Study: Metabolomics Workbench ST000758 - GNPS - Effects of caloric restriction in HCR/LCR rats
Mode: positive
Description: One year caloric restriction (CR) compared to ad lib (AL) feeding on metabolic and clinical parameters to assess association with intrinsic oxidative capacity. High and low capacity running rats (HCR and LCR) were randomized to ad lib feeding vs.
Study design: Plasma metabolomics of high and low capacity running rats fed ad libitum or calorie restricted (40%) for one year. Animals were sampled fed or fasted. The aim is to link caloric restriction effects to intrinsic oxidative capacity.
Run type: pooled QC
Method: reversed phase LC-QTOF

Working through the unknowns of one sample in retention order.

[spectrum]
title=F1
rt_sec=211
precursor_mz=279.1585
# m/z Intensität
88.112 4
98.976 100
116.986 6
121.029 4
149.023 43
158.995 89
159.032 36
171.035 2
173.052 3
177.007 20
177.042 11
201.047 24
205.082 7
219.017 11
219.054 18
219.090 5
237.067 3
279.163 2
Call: Likely calcium adduct ion: CaC10H27N2O4+.

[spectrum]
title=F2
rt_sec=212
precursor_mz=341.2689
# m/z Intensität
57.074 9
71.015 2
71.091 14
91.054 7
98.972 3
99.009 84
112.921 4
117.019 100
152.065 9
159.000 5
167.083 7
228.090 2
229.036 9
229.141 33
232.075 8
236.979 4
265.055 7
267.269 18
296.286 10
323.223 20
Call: Tentative composition C20H37O4+. Another ion of the same compound would help confirm this.

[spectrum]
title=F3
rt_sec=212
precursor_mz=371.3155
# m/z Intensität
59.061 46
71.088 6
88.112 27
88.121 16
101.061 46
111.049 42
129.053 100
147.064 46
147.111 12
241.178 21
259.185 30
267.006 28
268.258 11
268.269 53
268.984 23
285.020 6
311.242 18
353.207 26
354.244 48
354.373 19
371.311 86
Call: By mass alone: 88.112 C5H14N+, 59.061 C2H7N2+.

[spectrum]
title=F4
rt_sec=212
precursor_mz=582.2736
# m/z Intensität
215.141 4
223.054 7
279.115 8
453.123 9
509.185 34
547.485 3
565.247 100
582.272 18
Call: Tentative composition C29H46NO7P2+.
Peaks:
  279.115 C15H20O3P+
  453.123 C21H27O7P2+
  509.185 C25H35O7P2+ loss of C4H11N
  565.247 C29H43O7P2+ loss of NH3
  582.272 C29H46NO7P2+ precursor

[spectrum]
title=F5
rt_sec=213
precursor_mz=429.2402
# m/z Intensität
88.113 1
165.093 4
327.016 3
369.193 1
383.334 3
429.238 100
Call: Ion formula C24H38KO4+; adduct and structure open. Another ion of the same compound would help confirm this.

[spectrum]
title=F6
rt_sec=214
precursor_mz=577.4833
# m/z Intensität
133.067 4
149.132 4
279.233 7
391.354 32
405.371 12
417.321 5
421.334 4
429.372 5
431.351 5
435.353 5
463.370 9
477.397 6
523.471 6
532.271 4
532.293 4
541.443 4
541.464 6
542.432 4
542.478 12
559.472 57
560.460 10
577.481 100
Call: Tentative composition C36H65O5+.
Peaks:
  149.132 C11H17+
  279.233 C18H31O2+
  421.334 C26H45O4+
  429.372 C29H49O2+
  431.351 C28H47O3+
  477.397 C30H53O4+
  523.471 C33H63O4+ loss of C3H2O
  541.464 C36H61O3+ loss of 2 H2O
  559.472 C36H63O4+ loss of H2O
  577.481 C36H65O5+ precursor

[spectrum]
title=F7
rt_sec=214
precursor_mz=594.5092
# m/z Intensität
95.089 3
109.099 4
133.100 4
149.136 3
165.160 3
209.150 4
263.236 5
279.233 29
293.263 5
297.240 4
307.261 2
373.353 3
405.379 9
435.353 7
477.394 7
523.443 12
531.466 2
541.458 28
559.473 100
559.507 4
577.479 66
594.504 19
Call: Tentative composition C36H68NO5+. Another ion of the same compound would help confirm this.
Peaks:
  263.236 C18H31O+
  279.233 C18H31O2+
  477.394 C30H53O4+
  559.473 C36H63O4+ loss of H2O + NH3
  594.504 C36H68NO5+ precursor

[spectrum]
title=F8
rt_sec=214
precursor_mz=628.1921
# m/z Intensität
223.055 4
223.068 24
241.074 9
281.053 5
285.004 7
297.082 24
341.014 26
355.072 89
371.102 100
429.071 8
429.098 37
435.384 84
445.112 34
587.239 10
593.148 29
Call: Reads as siloxane background ion. This scan alone may not settle the call.

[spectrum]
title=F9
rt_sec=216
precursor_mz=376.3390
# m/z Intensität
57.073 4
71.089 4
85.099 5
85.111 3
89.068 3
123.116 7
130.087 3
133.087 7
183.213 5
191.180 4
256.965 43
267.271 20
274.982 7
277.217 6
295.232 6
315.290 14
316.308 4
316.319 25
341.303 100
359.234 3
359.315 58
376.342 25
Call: Neutral losses: H2O + NH3 to 341.303, C2H4O2 to 316.319. By mass alone: 123.116 C9H15+.

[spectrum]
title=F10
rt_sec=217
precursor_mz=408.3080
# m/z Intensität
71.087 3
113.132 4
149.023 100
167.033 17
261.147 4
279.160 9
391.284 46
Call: Ion C24H42NO4+, likely [M+NH4]+ of C24H38O4; structure open.
Ranked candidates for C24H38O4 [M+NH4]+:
  30% Bis(2-ethylhexyl) terephthalate, CCCCC(CC)COC(=O)c1ccc(C(=O)OCC(CC)CCCC)cc1
  9% bis(2-ethylhexyl) benzene-1,3-dicarboxylate, CCCCC(CC)COC(=O)c1cccc(C(=O)OCC(CC)CCCC)c1
  6% dioctyl benzene-1,4-dicarboxylate, CCCCCCCCOC(=O)c1ccc(C(=O)OCCCCCCCC)cc1
  4% bis(6-methylheptyl) benzene-1,3-dicarboxylate, CC(C)CCCCCOC(=O)c1cccc(C(=O)OCCCCCC(C)C)c1
  4% dioctyl benzene-1,3-dicarboxylate, CCCCCCCCOC(=O)c1cccc(C(=O)OCCCCCCCC)c1
  47% other
Peaks:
  149.023 C8H5O3+
  167.033 C8H7O4+
  279.160 C16H23O4+
  391.284 C24H39O4+ loss of NH3

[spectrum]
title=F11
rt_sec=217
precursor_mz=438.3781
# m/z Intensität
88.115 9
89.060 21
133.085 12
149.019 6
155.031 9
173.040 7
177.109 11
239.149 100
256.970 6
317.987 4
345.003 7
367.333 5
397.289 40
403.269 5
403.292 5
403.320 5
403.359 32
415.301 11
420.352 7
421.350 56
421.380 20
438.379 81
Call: Tentative composition C23H52NO6+. This scan alone may not settle the call.

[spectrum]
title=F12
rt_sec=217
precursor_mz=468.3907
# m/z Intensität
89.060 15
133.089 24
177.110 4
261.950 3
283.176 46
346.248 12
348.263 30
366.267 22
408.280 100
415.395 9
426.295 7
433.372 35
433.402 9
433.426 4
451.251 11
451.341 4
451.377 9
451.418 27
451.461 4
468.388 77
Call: Tentative composition C24H54NO7+.

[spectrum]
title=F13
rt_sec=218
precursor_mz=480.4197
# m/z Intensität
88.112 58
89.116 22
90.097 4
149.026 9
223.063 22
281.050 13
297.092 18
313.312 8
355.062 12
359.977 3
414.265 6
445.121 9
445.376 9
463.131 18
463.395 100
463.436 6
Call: Neutral losses: NH3 to 463.395. By mass alone: 88.112 C5H14N+. Ranked ion formulas (unconfirmed): C33H54NO+ 0.40.

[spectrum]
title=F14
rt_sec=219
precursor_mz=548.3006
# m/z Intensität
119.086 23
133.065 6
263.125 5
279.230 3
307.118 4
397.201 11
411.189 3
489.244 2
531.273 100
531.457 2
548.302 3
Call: Ion C33H42NO6+, likely [M+NH4]+ of C33H38O6; structure open.
Peaks:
  119.086 C9H11+
  133.065 C9H9O+
  397.201 C24H29O5+
  531.273 C33H39O6+ loss of NH3
  548.302 C33H42NO6+ precursor

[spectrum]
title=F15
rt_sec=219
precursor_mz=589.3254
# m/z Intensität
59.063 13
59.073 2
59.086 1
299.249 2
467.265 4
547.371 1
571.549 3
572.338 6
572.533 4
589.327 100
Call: Tentative composition C35H45N2O6+. Another ion of the same compound would help confirm this.

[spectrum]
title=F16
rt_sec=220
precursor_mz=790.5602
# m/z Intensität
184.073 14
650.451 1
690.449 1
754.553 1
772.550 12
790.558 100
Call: Ion C42H81NO10P+, likely [M+H]+ of C42H80NO10P; structure open.
Peaks:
  184.073 C5H15NO4P+
  772.550 C42H79NO9P+ loss of H2O
  790.558 C42H81NO10P+ precursor

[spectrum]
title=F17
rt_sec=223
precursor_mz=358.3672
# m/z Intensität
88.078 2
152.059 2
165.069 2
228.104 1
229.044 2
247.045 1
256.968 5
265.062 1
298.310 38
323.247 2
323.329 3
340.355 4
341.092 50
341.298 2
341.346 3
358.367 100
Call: Ion formula C22H48NO2+; adduct and structure open. This scan alone may not settle the call.

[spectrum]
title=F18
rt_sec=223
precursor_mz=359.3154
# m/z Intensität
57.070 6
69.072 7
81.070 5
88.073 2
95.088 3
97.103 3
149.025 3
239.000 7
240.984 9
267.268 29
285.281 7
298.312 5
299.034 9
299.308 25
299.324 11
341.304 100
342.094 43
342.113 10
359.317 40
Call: Ion C21H43O4+, likely [M+H]+ of C21H42O4; structure open. Likely class: Glycerolipids. This scan alone may not settle the call.
Peaks:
  57.070 C4H9+
  81.070 C6H9+
  267.268 C18H35O+ loss of C3H8O3
  341.304 C21H41O3+ loss of H2O
  359.317 C21H43O4+ precursor

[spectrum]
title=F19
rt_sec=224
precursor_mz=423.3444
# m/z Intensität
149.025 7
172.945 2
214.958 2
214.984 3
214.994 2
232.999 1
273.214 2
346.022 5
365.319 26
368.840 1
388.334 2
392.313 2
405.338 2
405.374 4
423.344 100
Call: Ion formula C24H48NaO4+; adduct and structure open. Another ion of the same compound would help confirm this.

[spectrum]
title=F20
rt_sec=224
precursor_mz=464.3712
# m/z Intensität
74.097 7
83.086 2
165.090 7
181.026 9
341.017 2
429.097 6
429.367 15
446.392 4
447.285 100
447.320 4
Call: Tentative composition C28H50NO4+. This scan alone may not settle the call. Much of the strong signal is not assigned to this ion.

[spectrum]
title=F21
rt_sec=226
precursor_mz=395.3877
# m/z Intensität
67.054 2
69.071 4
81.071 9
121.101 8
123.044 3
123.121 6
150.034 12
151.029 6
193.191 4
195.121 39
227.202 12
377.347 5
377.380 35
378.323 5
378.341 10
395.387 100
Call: Tentative composition C26H51O2+. This scan alone may not settle the call.

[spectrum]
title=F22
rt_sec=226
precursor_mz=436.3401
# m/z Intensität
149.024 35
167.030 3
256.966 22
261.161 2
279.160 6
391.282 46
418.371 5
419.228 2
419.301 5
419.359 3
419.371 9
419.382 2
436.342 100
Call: Ion formula C26H46NO4+; adduct and structure open. This scan alone may not settle the call.
